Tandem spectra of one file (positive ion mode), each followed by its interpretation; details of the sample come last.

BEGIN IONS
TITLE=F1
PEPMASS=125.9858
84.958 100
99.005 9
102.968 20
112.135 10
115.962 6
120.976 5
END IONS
Likely calcium adduct ion: CaC3H4NO2+. tR 8.5 min.

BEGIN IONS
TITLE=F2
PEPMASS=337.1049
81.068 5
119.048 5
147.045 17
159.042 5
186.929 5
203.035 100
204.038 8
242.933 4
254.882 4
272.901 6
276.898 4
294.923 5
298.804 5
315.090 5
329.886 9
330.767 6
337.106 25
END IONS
Ion formula probably C18H18NaO5+. A better scan would help confirm this. tR 8.6 min.
Annotated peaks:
  337.106: C18H18NaO5+ precursor
  203.035: C11H7O4+
  147.045: C9H7O2+
  119.048: C8H7O+

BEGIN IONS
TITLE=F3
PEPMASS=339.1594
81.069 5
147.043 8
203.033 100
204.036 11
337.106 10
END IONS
Likely formula C21H22O4 ([M+H]+, ion C21H23O4+). A better scan would help confirm this. tR 8.6 min.
Annotated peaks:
  203.033: C11H7O4+
  147.043: C9H7O2+
  81.069: C6H9+
Candidates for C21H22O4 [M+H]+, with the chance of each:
  Bergamottin, CC(C)=CCCC(C)=CCOc1c2ccoc2cc2oc(=O)ccc12: 23%
  C=CC(C)(CCC=C(C)C)Oc1c2ccoc2cc2oc(=O)ccc12: 9%
  CC(C)=CCCC(C)=CCOc1cc(=O)oc2cc3occc3cc12: 5%
  CC1=C(COc2c3ccoc3cc3oc(=O)ccc23)CC(C)(C)CC1: 3%
  8-geranyloxypsoralen, CC(C)=CCCC(C)=CCOc1c2occc2cc2ccc(=O)oc12: 3%
  none of these: 57%

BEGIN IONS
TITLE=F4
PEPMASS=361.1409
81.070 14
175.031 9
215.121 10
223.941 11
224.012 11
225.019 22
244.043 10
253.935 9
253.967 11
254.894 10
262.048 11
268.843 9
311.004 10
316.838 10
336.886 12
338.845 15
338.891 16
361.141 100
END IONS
Ion formula probably C21H22NaO4+. tR 8.7 min.

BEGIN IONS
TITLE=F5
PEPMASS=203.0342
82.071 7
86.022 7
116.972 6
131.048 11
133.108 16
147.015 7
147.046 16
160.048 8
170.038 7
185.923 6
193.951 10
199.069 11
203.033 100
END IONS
Ion formula probably C11H7O4+. tR 8.7 min.

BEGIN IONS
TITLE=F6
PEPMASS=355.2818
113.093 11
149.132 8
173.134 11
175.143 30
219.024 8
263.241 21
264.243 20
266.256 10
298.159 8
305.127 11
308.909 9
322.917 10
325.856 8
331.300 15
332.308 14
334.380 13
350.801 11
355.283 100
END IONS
Ion formula probably C21H39O4+. A better scan would help confirm this. tR 8.9 min.

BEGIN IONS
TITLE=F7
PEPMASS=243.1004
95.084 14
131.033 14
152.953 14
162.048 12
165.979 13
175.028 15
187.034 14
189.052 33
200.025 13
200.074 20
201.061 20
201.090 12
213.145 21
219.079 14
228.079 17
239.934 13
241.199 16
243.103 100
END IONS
Ion formula C15H15O3+; adduct and structure open. A better scan would help confirm this. tR 8.9 min.

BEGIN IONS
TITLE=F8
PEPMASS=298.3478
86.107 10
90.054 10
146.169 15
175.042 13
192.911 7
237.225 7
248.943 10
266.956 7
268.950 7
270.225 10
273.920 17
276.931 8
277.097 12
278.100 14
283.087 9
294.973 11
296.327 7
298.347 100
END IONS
Ion formula probably C20H44N+. A better scan would help confirm this. tR 9.0 min.

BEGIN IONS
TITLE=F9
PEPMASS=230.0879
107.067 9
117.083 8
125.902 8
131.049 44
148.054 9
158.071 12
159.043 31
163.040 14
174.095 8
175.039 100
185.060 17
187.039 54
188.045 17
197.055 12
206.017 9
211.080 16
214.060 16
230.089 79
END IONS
Ion formula probably C14H13O3+. What was isolated is the M+1 isotope of that ion. tR 9.0 min.

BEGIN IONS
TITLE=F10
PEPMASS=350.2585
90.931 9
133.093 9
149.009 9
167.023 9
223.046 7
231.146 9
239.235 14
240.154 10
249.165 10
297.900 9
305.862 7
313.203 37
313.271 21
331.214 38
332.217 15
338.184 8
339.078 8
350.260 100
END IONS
Not annotated. tR 9.3 min.

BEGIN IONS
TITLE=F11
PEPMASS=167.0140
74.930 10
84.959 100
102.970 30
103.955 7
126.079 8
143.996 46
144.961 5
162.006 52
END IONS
Likely inorganic or metal-containing ion. tR 9.8 min.

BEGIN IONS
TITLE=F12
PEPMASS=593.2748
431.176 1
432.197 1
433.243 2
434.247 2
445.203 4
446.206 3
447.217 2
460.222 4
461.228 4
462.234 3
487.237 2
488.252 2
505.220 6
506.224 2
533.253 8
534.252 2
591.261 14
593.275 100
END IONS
Ion formula probably C35H37N4O5+. A better scan would help confirm this. tR 9.9 min.
Annotated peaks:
  593.275: C35H37N4O5+ precursor
  533.253: C33H33N4O3+ (C2H4O2 lost)
  505.220: C31H29N4O3+ (C4H8O2 lost)
  488.252: C29H34N3O4+
  462.234: C27H32N3O4+
  461.228: C29H33O5+
  460.222: C27H30N3O4+
  447.217: C29H27N4O+
  446.206: C26H28N3O4+
  434.247: C31H32NO+
  432.197: C30H26NO2+

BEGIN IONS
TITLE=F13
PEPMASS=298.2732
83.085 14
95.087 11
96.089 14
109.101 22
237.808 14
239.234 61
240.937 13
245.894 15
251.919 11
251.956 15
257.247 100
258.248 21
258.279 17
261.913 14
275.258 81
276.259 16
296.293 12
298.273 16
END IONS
Ion formula probably C18H36NO2+. Much of the strong signal is not assigned to this ion. tR 10.1 min.

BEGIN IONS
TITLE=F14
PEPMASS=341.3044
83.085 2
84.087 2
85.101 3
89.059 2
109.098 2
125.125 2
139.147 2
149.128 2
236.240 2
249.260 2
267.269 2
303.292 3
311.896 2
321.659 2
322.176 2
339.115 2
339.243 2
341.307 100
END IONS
Ion formula C21H41O3+; adduct and structure open. tR 10.4 min.

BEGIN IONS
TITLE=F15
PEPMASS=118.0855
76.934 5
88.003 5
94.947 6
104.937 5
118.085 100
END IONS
Ion formula probably C5H12NO2+. tR 10.6 min.

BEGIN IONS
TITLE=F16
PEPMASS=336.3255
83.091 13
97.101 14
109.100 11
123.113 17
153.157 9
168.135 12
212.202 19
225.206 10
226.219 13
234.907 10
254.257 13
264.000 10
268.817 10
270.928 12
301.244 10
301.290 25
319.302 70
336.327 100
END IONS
Ion formula probably C22H42NO+. tR 10.7 min.

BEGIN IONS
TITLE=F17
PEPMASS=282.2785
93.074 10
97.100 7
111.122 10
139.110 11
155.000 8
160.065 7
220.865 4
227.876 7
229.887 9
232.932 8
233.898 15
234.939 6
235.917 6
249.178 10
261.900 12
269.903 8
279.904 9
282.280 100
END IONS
Ion formula probably C18H36NO+. A better scan would help confirm this. tR 11.0 min.

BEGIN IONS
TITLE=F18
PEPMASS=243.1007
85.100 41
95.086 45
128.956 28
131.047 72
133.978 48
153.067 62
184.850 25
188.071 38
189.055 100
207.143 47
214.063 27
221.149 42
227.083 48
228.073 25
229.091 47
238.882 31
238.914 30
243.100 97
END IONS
Ion formula C15H15O3+; adduct and structure open. A better scan would help confirm this. tR 11.0 min.

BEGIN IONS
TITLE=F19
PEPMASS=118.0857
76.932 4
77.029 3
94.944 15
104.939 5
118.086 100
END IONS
Ion formula C5H12NO2+; adduct and structure open. A better scan would help confirm this. tR 11.2 min.

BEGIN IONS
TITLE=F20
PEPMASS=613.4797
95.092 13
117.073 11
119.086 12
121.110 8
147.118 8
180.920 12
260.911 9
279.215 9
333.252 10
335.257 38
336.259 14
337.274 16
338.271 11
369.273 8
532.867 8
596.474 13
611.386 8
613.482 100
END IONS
Ion formula probably C39H65O5+. tR 11.2 min.

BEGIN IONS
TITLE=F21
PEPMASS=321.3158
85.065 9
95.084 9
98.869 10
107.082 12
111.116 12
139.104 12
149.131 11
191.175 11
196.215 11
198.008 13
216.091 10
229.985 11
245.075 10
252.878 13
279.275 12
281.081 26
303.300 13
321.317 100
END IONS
Ion formula probably C22H41O+. A better scan would help confirm this. tR 11.4 min.

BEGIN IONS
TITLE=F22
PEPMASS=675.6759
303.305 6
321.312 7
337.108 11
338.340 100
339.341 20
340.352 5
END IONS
Tentatively the lipid FA 22:1 amide (C22H43NO, [2M+H]+). Another ion of the same compound would help confirm this. tR 11.4 min.
Annotated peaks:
  338.340: C22H44NO+
  303.305: C22H39+

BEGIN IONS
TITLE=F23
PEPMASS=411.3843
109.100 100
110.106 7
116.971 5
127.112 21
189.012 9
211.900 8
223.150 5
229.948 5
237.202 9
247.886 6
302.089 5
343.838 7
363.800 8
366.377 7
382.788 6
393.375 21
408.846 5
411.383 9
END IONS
Likely formula C26H50O3 ([M+H]+, ion C26H51O3+). A better scan would help confirm this. tR 11.4 min.
Annotated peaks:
  411.383: C26H51O3+ precursor
  393.375: C26H49O2+ (H2O lost)
  127.112: C8H15O+
  109.100: C8H13+

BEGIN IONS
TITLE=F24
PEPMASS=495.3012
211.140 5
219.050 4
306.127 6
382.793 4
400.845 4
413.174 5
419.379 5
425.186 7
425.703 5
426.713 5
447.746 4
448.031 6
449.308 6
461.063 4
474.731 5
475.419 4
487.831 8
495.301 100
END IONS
Ion formula C29H45NaO3P+; adduct and structure open. Another ion of the same compound would help confirm this. tR 11.5 min.

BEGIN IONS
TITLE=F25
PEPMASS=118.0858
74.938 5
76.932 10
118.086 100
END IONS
Ion formula probably C5H12NO2+. tR 11.7 min.

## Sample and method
Species: Citrus sinensis
Instrument: maXis 4G
Study design: Ethanol extracts of sweet orange (Citrus sinensis) trees from Florida orchards were profiled by LC-MS to study citrus greening (HLB). Trees classed as survivors, sick or non-survivors were sampled across groves, rootstocks and scions, in leaf, budwood and root tissue over two years.
Preparation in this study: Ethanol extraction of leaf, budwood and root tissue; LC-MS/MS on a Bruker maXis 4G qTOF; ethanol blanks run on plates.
Extract: ethanol
Setting: orchard grove
Material: Budwood
Strain: Ruby Red scion
Disease rating: 3
Genotype: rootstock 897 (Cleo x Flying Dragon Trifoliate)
Health: Non-Survivor
Project: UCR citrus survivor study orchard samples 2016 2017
